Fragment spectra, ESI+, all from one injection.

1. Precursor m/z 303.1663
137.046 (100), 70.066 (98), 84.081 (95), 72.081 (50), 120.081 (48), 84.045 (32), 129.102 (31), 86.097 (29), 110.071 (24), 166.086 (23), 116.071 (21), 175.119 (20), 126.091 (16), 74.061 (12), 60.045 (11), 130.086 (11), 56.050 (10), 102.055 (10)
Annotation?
Tentative composition C12H23N4O5+. This spectrum alone may not be enough to confirm it. Confidence 0.74. Retention 27 s.
Possible structures for C12H22N4O5 [M+H]+ (probability): Gly-Val-Gln, CC(C)C(NC(=O)CN)C(=O)NC(CCC(N)=O)C(=O)O, p=21% | Val-Gly-Gln, CC(C)C(N)C(=O)NCC(=O)NC(CCC(N)=O)C(=O)O, p=3% | something else, p=76%
Peak assignments: 175.119 C6H15N4O2+ | 166.086 C9H12NO2+ | 130.086 C6H12NO2+ | 129.102 C6H13N2O+ | 126.091 C7H12NO+ | 120.081 C8H10N+ | 116.071 C5H10NO2+ | 110.071 C5H8N3+ | 102.055 C4H8NO2+ | 86.097 C5H12N+ | 84.081 C5H10N+ | 84.045 C4H6NO+ | 74.061 C3H8NO+ | 72.081 C4H10N+ | 70.066 C4H8N+ | 60.045 C2H6NO+ | 56.050 C3H6N+

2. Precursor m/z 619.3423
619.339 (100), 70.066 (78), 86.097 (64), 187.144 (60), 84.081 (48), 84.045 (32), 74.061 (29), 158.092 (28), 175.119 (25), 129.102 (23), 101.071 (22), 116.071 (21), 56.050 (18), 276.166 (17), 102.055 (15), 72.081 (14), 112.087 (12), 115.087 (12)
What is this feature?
Small ions: 158.092 C6H12N3O2+, 116.071 C5H10NO2+, 115.087 C5H11N2O+, 112.087 C5H10N3+, 102.055 C4H8NO2+, 101.071 C4H9N2O+, 86.097 C5H12N+, 84.081 C5H10N+, 84.045 C4H6NO+, 74.061 C3H8NO+, 72.081 C4H10N+, 70.066 C4H8N+, 56.050 C3H6N+. Often a marker: 86.097 (leucine or isoleucine immonium), 84.081 (lysine or pipecolate immonium), 84.045 (glutamate or glutamine fragment); isomers are possible. Retention 33 s.

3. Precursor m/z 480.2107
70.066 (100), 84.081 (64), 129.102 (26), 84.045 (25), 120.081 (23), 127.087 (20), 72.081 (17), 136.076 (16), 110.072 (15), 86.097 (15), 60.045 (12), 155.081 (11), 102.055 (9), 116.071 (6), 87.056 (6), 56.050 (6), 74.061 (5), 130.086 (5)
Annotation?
Likely formula C21H29N5O8 ([M+H]+, ion C21H30N5O8+). Confidence 0.89. Retention 60 s.
Possible structures for C21H29N5O8 [M+H]+ (probability): NCC(=O)N1CCCC1C(=O)NC(CO)C(=O)NC(Cc1ccc(O)cc1)C(=O)NCC(=O)O (in silico), p=20% | something else, p=80%
Peak assignments: 155.081 C7H11N2O2+ | 136.076 C8H10NO+ | 130.086 C6H12NO2+ | 129.102 C6H13N2O+ | 127.087 C6H11N2O+ | 120.081 C8H10N+ | 116.071 C5H10NO2+ | 110.072 C5H8N3+ | 102.055 C4H8NO2+ | 87.056 C3H7N2O+ | 86.097 C5H12N+ | 84.081 C5H10N+ | 84.045 C4H6NO+ | 74.061 C3H8NO+ | 72.081 C4H10N+ | 70.066 C4H8N+ | 60.045 C2H6NO+ | 56.050 C3H6N+

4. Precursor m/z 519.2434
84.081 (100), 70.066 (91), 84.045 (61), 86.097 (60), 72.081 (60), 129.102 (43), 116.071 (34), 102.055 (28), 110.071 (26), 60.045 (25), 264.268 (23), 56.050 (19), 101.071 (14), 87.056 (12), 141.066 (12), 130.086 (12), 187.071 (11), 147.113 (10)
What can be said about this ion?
Tentative composition C20H35N6O10+. This spectrum alone may not be enough to confirm it. Confidence 0.65. Retention 76 s.
Peak assignments: 187.071 C7H11N2O4+ | 147.113 C6H15N2O2+ | 141.066 C6H9N2O2+ | 130.086 C6H12NO2+ | 129.102 C6H13N2O+ | 116.071 C5H10NO2+ | 110.071 C5H8N3+ | 102.055 C4H8NO2+ | 101.071 C4H9N2O+ | 87.056 C3H7N2O+ | 86.097 C5H12N+ | 84.081 C5H10N+ | 84.045 C4H6NO+ | 72.081 C4H10N+ | 70.066 C4H8N+ | 60.045 C2H6NO+ | 56.050 C3H6N+

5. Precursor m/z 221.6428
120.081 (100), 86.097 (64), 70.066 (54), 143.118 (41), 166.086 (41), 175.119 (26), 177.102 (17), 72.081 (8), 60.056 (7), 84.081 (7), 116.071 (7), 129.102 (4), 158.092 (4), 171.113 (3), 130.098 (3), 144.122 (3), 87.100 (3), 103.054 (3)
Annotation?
Unassigned. Retention 78 s.

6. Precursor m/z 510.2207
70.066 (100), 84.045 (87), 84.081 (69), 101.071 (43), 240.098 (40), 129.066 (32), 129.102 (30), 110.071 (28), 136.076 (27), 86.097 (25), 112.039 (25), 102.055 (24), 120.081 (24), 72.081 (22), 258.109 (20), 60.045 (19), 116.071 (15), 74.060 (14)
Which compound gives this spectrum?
Small ions: 129.066 C5H9N2O2+, 120.081 C8H10N+, 116.071 C5H10NO2+, 112.039 C5H6NO2+, 110.071 C5H8N3+, 102.055 C4H8NO2+, 101.071 C4H9N2O+, 86.097 C5H12N+, 84.081 C5H10N+, 84.045 C4H6NO+, 74.060 C3H8NO+, 72.081 C4H10N+, 70.066 C4H8N+, 60.045 C2H6NO+. Often a marker: 120.081 (phenylalanine immonium), 110.071 (histidine immonium), 86.097 (leucine or isoleucine immonium); isomers are possible. Retention 106 s.

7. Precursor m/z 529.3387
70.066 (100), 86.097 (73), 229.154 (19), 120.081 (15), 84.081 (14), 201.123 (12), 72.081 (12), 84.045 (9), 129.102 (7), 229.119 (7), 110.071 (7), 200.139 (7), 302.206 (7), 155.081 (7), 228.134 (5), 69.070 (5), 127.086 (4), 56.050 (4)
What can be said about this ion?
Small ions: 120.081 C8H10N+, 110.071 C5H8N3+, 86.097 C5H12N+, 84.081 C5H10N+, 84.045 C4H6NO+, 72.081 C4H10N+, 70.066 C4H8N+. Often a marker: 86.097 (leucine or isoleucine immonium), 70.066 (proline immonium); isomers are possible. Formula candidates: C29H45N4O5+, score 0.15. Retention 143 s.

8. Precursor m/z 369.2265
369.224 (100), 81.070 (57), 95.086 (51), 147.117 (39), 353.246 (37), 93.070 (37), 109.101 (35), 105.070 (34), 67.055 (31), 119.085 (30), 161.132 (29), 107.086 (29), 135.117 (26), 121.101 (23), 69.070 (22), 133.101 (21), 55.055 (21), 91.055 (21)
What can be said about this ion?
Small ions: 161.132 C12H17+, 147.117 C11H15+, 135.117 C10H15+, 133.101 C10H13+, 121.101 C9H13+, 119.085 C9H11+, 109.101 C8H13+, 107.086 C8H11+, 105.070 C8H9+, 95.086 C7H11+, 93.070 C7H9+, 91.055 C7H7+, 81.070 C6H9+, 69.070 C5H9+, 67.055 C5H7+, 55.055 C4H7+. Often a marker: 91.055 (benzyl or tropylium); isomers are possible. Retention 155 s.

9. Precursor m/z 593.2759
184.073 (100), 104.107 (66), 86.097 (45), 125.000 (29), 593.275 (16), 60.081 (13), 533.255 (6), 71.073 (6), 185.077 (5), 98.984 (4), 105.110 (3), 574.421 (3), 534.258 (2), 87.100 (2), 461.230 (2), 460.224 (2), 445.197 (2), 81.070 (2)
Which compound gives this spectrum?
Small ions: 104.107 C5H14NO+, 86.097 C5H12N+, 60.081 C3H10N+. Often a marker: 104.107 (choline); isomers are possible. Retention 193 s.

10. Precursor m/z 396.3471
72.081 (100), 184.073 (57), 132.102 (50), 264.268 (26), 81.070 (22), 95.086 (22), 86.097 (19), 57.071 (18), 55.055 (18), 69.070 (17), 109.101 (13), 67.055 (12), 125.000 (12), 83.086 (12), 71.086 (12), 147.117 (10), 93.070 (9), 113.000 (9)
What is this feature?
Small ions: 147.117 C11H15+, 109.101 C8H13+, 95.086 C7H11+, 93.070 C7H9+, 86.097 C5H12N+, 83.086 C6H11+, 81.070 C6H9+, 72.081 C4H10N+, 71.086 C5H11+, 69.070 C5H9+, 67.055 C5H7+, 57.071 C4H9+, 55.055 C4H7+. Retention 209 s.

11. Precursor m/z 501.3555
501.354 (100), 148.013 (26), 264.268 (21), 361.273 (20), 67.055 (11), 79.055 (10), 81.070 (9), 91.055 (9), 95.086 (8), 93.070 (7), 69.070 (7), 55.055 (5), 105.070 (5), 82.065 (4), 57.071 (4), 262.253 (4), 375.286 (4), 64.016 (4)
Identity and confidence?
Small ions: 105.070 C8H9+, 95.086 C7H11+, 93.070 C7H9+, 91.055 C7H7+, 82.065 C5H8N+, 81.070 C6H9+, 79.055 C6H7+, 69.070 C5H9+, 67.055 C5H7+, 57.071 C4H9+, 55.055 C4H7+. Often a marker: 91.055 (benzyl or tropylium); isomers are possible. Retention 217 s.

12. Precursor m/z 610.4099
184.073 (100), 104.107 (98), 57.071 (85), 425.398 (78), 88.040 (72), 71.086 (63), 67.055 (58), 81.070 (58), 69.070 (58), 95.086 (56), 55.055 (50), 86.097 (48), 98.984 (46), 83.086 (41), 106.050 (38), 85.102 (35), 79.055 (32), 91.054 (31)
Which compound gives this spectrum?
A weak lead: LPS 24:0, C30H60NO9P, [M+H]+. Confidence 0.58. Retention 228 s.
Peak assignments: 425.398 C27H53O3+ | 184.073 C5H15NO4P+ | 106.050 C3H8NO3+ | 104.107 C5H14NO+ | 98.984 H4O4P+ | 95.086 C7H11+ | 91.054 C7H7+ | 88.040 C3H6NO2+ | 86.097 C5H12N+ | 85.102 C6H13+ | 83.086 C6H11+ | 81.070 C6H9+ | 79.055 C6H7+ | 71.086 C5H11+ | 69.070 C5H9+ | 67.055 C5H7+ | 57.071 C4H9+ | 55.055 C4H7+

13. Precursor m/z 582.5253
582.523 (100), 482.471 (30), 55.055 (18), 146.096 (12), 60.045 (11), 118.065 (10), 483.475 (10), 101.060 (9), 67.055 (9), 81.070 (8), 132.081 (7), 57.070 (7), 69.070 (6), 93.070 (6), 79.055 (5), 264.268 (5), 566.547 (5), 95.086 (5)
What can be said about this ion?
Formula candidates: C39H68NO2+, score 0.88. If C39H68NO2+: main product ions: 482.471 C34H60N+, 264.268 C18H34N+, 146.096 C10H12N+, 132.081 C9H10N+, 118.065 C8H8N+, 101.060 C5H9O2+, 95.086 C7H11+, 93.070 C7H9+, 81.070 C6H9+, 79.055 C6H7+, 69.070 C5H9+, 67.055 C5H7+, 60.045 C2H6NO+, 57.070 C4H9+, 55.055 C4H7+. Retention 247 s.

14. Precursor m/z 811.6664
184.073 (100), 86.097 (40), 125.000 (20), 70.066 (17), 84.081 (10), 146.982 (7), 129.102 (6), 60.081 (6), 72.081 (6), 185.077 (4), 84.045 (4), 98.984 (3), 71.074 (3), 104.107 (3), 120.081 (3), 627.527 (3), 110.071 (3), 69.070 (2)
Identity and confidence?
Likely the lipid SM 42:3;O2 (C47H91N2O6P, [M+H]+). Confidence 0.75. Retention 354 s.
Peak assignments: 184.073 C5H15NO4P+ | 129.102 C6H13N2O+ | 125.000 C2H6O4P+ | 86.097 C5H12N+ | 84.081 C5H10N+ | 72.081 C4H10N+ | 70.066 C4H8N+ | 60.081 C3H10N+

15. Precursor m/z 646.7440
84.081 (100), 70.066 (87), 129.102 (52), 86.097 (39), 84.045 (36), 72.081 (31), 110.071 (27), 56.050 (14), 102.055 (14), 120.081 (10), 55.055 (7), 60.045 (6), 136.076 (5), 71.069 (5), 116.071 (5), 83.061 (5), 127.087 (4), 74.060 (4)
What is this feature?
Small ions: 120.081 C8H10N+, 110.071 C5H8N3+, 102.055 C4H8NO2+, 86.097 C5H12N+, 84.081 C5H10N+, 84.045 C4H6NO+, 72.081 C4H10N+, 70.066 C4H8N+, 60.045 C2H6NO+, 56.050 C3H6N+, 55.055 C4H7+. Often a marker: 110.071 (histidine immonium), 86.097 (leucine or isoleucine immonium), 84.081 (lysine or pipecolate immonium); isomers are possible. Retention 372 s.

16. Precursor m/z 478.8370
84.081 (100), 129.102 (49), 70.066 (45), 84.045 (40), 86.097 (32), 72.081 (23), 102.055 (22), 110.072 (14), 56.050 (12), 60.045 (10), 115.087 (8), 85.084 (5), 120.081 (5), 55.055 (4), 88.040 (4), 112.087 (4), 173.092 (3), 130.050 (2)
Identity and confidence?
Small ions: 115.087 C5H11N2O+, 110.072 C5H8N3+, 102.055 C4H8NO2+, 86.097 C5H12N+, 84.081 C5H10N+, 84.045 C4H6NO+, 72.081 C4H10N+, 70.066 C4H8N+, 60.045 C2H6NO+, 56.050 C3H6N+. Often a marker: 86.097 (leucine or isoleucine immonium), 84.081 (lysine or pipecolate immonium), 84.045 (glutamate or glutamine fragment); isomers are possible. Retention 374 s.

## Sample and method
Organism: Mus musculus
Mass spectrometer: Q Exactive Plus
Study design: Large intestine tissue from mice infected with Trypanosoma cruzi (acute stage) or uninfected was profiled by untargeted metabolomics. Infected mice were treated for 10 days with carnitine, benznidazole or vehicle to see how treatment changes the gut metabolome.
Preparation in this study: Tissue homogenized in water, extracted with 50% methanol then 3:1 dichloromethane-methanol; C8 reverse-phase LC, Q Exactive Plus, positive mode data-dependent MS2.
Run details: time: 10 days of treatment; health: acute Chagas disease (T. cruzi infected); material: large intestine tissue; treatment: carnitine; intestine segment position: B
Data set: acute stage Chagas disease carnitine treatment, large intestine (positive mode)
Tags: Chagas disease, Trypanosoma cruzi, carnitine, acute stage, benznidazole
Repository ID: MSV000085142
